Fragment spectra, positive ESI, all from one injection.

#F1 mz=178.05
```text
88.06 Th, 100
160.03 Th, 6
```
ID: Ion formula probably C6H12NO3S+. This scan alone may not settle the call. Elutes at 7.3 min. CE 35.

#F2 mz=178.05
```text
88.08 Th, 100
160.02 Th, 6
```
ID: Ion formula probably C6H12NO3S+. This scan alone may not settle the call. Elutes at 7.2 min. CE 35.

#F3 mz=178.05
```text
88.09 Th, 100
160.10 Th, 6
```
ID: Ion formula probably C6H12NO3S+. This scan alone may not settle the call. Elutes at 7.1 min. CE 35.

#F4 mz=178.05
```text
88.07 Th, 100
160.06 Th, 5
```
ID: Ion formula probably C6H12NO3S+. This scan alone may not settle the call. Elutes at 7.3 min. CE 35.

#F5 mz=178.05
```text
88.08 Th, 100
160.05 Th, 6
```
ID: Ion formula probably C6H12NO3S+. This scan alone may not settle the call. Elutes at 7.3 min. CE 35.

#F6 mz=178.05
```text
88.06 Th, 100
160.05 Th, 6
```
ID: Ion formula probably C6H12NO3S+. This scan alone may not settle the call. Elutes at 7.1 min. CE 35.

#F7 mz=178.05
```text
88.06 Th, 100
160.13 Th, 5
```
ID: Ion formula probably C6H12NO3S+. This scan alone may not settle the call. Elutes at 7.2 min. CE 35.

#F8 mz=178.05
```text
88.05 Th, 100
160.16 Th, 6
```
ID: Ion formula probably C6H12NO3S+. This scan alone may not settle the call. Elutes at 7.2 min. CE 35.

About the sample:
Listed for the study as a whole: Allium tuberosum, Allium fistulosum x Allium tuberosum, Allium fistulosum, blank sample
Mass spectrometer: LTQ-FT (Thermo Fisher Scientific)
Sample: tissue: leaf; cultivar: Nakamidori; organism: Allium fistulosum x Allium tuberosum
Dataset: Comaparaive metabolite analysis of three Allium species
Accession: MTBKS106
